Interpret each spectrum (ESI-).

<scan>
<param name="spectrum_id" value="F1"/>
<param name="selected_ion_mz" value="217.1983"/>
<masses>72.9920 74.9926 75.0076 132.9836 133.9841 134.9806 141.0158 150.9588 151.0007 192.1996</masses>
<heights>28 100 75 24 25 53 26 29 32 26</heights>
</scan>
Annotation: No confident match or formula. Elutes at 11.1 min. Collision energy 35.

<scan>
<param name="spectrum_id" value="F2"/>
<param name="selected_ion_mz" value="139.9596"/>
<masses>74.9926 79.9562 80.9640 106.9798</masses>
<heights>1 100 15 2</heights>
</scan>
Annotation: Reads as inorganic or metal-containing ion. (p = 0.80). Elutes at 10.4 min. Collision energy 35.

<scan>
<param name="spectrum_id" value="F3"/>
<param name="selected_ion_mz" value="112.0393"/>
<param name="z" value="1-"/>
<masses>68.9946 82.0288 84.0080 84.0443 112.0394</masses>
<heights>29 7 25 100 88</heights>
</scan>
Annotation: Mass differences fit CO to 84.0443, C2H4 to 84.0080. Peaks explained: 84.0443 C4H6NO-, 84.0080 C3H2NO2-, 82.0288 C4H4NO-. C5H6NO2-; most likely C5H7NO2 as [M-H]-. No structure assigned. (p = 0.83). Elutes at 12.2 min. Collision energy 35.

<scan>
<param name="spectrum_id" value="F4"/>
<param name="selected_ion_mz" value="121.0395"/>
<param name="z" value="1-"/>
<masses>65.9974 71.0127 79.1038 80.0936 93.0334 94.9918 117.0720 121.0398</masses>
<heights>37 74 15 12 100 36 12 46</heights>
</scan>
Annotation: C6H5N2O-; most likely C6H6N2O as [M-H]-. No structure assigned. The spectrum may be mixed. Elutes at 11.6 min. Collision energy 35.

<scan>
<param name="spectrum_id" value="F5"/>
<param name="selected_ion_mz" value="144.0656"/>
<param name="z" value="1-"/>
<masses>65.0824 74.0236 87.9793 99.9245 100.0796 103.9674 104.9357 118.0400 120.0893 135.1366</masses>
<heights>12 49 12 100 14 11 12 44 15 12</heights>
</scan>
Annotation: By mass alone: 74.0236 C2H4NO2-. Possible markers: 74.0236 (glycinate). Elutes at 12.4 min. Collision energy 35.

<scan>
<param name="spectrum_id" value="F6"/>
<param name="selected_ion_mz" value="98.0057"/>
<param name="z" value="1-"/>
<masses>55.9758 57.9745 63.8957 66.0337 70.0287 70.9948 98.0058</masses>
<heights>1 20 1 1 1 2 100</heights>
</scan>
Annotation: By mass alone: 66.0337 C4H4N-. Elutes at 11.4 min. Collision energy 35.

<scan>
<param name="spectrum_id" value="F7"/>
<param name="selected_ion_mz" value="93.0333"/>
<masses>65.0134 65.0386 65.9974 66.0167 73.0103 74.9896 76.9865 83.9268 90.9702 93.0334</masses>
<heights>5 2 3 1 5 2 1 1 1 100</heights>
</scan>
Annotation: Mass differences fit CO to 65.0386. By mass alone: 65.0386 C5H5-. Elutes at 11.6 min. Collision energy 35.

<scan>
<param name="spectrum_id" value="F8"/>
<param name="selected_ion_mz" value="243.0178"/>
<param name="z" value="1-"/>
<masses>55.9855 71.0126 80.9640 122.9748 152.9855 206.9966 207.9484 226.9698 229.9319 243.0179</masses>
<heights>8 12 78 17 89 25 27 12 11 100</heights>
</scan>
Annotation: Mass differences fit C6H10O5 to 80.9640. By mass alone: 71.0126 C3H3O2-. Elutes at 11.4 min. Collision energy 35.

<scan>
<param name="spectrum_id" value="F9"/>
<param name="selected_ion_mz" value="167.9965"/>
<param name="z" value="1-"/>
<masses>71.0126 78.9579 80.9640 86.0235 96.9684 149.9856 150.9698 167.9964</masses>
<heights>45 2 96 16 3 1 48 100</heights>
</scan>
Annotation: Fragments: 150.9698 C3H3O5S-, 86.0235 C3H4NO2-, 80.9640 HO3S-, 71.0126 C3H3O2-. Likely cysteic acid, NC(CS(=O)(=O)O)C(=O)O (C3H7NO5S, [M-H]-). Class: Carboxylic acids and derivatives. (p = 0.80). Elutes at 12.6 min. Collision energy 35.
Chance of each structure for C3H7NO5S [M-H]-: cysteic acid, NC(CS(=O)(=O)O)C(=O)O, p=0.80 | not listed, p=0.20

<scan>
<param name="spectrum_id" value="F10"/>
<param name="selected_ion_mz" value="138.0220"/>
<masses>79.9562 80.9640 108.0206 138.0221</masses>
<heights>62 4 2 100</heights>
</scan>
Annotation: Reads as inorganic or metal-containing ion. (p = 0.80). Elutes at 11.9 min. Collision energy 35.

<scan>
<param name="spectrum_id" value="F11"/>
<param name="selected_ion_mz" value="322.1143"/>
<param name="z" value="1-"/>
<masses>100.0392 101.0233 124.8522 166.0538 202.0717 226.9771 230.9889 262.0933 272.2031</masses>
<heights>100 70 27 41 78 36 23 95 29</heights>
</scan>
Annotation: By mass alone: 101.0233 C4H5O3-, 100.0392 C4H6NO2-. Elutes at 10.7 min. Collision energy 35.

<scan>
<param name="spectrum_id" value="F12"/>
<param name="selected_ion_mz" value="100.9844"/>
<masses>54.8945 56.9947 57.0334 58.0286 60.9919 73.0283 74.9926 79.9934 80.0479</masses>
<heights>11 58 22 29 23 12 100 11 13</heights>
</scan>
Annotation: Mass differences fit CO2 to 56.9947. The spectrum may be mixed. Elutes at 10.6 min. Collision energy 35.

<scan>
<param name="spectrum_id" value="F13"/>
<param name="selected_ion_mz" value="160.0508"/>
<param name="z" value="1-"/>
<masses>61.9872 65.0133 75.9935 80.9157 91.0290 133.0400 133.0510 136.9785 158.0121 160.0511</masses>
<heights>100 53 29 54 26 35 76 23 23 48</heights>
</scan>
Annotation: By mass alone: 91.0290 C5H3N2-. The spectrum may be mixed. Elutes at 11.0 min. Collision energy 35.

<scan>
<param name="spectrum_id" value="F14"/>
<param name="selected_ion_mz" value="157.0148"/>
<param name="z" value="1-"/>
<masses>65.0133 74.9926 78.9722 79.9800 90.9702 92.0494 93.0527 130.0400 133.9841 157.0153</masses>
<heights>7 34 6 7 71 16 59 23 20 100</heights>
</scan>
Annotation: By mass alone: 92.0494 C6H6N-. The spectrum may be mixed. Elutes at 10.8 min. Collision energy 35.

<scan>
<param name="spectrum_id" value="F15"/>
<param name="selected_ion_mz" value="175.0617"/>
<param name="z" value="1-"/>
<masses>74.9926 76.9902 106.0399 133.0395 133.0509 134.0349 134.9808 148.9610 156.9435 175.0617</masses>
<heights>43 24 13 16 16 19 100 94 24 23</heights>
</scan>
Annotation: Mass differences fit C2H2O to 133.0509. By mass alone: 133.0509 C6H5N4-, 106.0399 C5H4N3-. Elutes at 10.5 min. Collision energy 35.

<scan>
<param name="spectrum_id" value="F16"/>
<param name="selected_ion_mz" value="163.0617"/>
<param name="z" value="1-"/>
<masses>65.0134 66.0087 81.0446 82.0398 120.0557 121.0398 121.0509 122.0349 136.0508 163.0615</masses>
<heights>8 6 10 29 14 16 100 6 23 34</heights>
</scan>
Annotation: Mass differences fit C2H2O to 121.0509, HNCO to 120.0557. By mass alone: 121.0509 C5H5N4-, 120.0557 C6H6N3-, 82.0398 C3H4N3-. Elutes at 11.2 min. Collision energy 35.

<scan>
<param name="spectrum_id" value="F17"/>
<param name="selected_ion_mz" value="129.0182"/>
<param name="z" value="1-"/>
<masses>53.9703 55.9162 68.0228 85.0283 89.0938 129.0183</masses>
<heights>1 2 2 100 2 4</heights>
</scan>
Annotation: Mass differences fit CO2 to 85.0283. By mass alone: 85.0283 C4H5O2-. Elutes at 12.3 min. Collision energy 35.

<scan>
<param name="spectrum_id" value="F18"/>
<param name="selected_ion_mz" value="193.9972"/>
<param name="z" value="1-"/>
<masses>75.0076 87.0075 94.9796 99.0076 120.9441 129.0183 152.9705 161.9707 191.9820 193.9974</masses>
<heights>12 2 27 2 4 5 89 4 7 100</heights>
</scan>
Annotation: Reads as inorganic or metal-containing ion. (p = 0.80). Elutes at 10.9 min. Collision energy 35.

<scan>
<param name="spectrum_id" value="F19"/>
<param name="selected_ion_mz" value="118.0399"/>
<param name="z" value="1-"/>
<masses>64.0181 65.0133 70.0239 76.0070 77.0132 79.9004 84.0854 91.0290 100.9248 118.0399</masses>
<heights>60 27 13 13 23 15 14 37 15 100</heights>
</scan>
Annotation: Mass differences fit HCN to 91.0290. By mass alone: 91.0290 C5H3N2-, 64.0181 C4H2N-. Elutes at 11.0 min. Collision energy 35.

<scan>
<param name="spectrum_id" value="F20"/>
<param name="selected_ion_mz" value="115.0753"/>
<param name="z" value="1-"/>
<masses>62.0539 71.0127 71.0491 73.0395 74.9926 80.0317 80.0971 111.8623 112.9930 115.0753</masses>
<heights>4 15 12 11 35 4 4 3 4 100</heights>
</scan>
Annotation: By mass alone: 73.0395 C2H5N2O-, 71.0491 C4H7O-, 71.0127 C3H3O2-. Elutes at 10.8 min. Collision energy 35.

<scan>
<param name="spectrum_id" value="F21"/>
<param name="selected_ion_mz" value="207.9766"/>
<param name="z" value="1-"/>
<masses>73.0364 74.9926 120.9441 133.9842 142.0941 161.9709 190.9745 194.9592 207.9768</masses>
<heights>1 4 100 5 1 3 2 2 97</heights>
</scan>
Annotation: Reads as inorganic or metal-containing ion. (p = 0.65). Elutes at 12.6 min. Collision energy 35.

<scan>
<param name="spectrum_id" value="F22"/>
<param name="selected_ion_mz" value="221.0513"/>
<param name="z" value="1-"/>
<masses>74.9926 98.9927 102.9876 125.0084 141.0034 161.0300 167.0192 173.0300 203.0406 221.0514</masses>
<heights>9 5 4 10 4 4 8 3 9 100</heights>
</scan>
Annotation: Mass differences fit C6H10O4 to 74.9926. Elutes at 10.6 min. Collision energy 35.

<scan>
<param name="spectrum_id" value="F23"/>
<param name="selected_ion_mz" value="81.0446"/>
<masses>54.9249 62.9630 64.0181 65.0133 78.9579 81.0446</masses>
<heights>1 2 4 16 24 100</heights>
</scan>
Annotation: Mass differences fit NH3 to 64.0181. By mass alone: 64.0181 C4H2N-. Elutes at 12.4 min. Collision energy 35.

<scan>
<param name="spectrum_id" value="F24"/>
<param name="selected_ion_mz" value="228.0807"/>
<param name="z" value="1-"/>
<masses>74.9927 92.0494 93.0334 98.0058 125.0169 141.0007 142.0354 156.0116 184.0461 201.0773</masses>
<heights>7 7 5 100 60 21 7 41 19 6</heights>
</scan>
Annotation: [M-H]- of C9H15N3O2S; best candidate, uncertain: Ergothioneine, C[N+](C)(C)C(Cc1cnc([S-])[nH]1)C(=O)O. (p = 0.69). Elutes at 11.3 min. Collision energy 35.
Chance of each structure for C9H15N3O2S [M-H]-: Ergothioneine, C[N+](C)(C)C(Cc1cnc([S-])[nH]1)C(=O)O, p=0.69 | not listed, p=0.31

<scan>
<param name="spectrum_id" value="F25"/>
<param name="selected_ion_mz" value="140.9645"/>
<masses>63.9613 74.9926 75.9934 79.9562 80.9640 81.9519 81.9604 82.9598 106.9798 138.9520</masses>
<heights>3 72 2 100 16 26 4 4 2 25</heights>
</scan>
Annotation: Reads as inorganic or metal-containing ion. (p = 0.65) The spectrum may be mixed. Elutes at 10.4 min. Collision energy 35.

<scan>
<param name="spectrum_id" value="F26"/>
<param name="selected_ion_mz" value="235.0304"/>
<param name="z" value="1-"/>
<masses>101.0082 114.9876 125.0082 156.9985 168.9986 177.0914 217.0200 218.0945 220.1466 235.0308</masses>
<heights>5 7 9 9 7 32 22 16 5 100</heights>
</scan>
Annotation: Not annotated. Elutes at 10.9 min. Collision energy 35.

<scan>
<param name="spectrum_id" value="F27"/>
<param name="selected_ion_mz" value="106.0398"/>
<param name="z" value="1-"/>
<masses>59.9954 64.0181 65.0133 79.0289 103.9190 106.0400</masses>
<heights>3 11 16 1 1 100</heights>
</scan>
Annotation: By mass alone: 79.0289 C4H3N2-, 64.0181 C4H2N-. Elutes at 10.7 min. Collision energy 35.

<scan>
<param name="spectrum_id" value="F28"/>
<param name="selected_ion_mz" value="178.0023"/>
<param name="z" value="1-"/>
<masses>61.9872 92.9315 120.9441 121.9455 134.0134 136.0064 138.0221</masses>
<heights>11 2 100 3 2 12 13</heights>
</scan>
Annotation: Reads as inorganic or metal-containing ion. (p = 0.80). Elutes at 12.0 min. Collision energy 35.

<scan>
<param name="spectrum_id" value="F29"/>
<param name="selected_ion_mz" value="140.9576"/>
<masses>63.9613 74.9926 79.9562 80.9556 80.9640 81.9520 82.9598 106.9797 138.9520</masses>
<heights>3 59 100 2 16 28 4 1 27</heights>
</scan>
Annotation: Reads as inorganic or metal-containing ion. (p = 0.65) The spectrum may be mixed. Elutes at 10.4 min. Collision energy 35.

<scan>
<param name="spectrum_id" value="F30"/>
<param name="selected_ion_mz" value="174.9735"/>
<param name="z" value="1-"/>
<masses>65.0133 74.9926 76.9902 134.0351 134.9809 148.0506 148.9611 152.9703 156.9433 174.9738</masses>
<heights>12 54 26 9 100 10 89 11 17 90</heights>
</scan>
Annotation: No confident match or formula. Elutes at 10.8 min. Collision energy 35.

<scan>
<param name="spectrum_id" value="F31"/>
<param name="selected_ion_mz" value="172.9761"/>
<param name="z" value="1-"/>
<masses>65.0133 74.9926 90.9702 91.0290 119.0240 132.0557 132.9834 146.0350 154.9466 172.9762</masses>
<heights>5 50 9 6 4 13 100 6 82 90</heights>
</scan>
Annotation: Not annotated. Elutes at 11.0 min. Collision energy 35.

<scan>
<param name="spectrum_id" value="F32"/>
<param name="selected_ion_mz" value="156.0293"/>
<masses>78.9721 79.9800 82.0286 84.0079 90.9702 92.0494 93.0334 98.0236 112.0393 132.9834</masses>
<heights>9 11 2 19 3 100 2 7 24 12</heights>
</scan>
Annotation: By mass alone: 112.0393 C5H6NO2-, 98.0236 C4H4NO2-, 84.0079 C3H2NO2-. The spectrum may be mixed. Elutes at 12.2 min. Collision energy 35.

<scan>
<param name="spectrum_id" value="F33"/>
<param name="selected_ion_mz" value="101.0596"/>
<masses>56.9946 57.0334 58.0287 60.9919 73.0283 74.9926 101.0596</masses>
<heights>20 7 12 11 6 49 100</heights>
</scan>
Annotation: By mass alone: 73.0283 C3H5O2-, 58.0287 C2H4NO-, 57.0334 C3H5O-. The spectrum may be mixed. Elutes at 11.2 min. Collision energy 35.

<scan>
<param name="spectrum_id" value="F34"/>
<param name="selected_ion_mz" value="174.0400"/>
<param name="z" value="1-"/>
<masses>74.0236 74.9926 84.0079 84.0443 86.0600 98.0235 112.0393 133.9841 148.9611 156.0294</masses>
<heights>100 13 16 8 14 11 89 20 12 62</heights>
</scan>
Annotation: Fragment formulas: 156.0294 C6H6NO4-, 112.0393 C5H6NO2-, 74.0236 C2H4NO2-. C6H8NO5-; most likely C6H9NO5 as [M-H]-. No structure assigned. Class: Carboxylic acids and derivatives. (p = 0.86). Elutes at 12.2 min. Collision energy 35.
Chance of each structure for C6H9NO5 [M-H]-: succinylglycine, O=C(O)CCC(=O)NCC(=O)O, p=0.12 | 4,4-dihydroxy-6-oxopiperidine-2-carboxylic acid, O=C1CC(O)(O)CC(C(=O)O)N1, p=0.08 | 2-amino-3-hydroxy-4-methylidenepentanedioic acid, C=C(C(=O)O)C(O)C(N)C(=O)O, p=0.07 | not listed, p=0.73

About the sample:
Instrument: Q Exactive
Preparation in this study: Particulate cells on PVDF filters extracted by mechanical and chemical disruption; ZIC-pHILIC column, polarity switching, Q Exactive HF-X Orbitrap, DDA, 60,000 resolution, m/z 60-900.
Material: standard mix of compounds in water
Run type: standard
Method: HILIC negative mode DDA
Run details: chromatography: HILIC; SeQuant ZIC- pHILIC (150 x 2.1mm,5um); sample source: Standards
Study: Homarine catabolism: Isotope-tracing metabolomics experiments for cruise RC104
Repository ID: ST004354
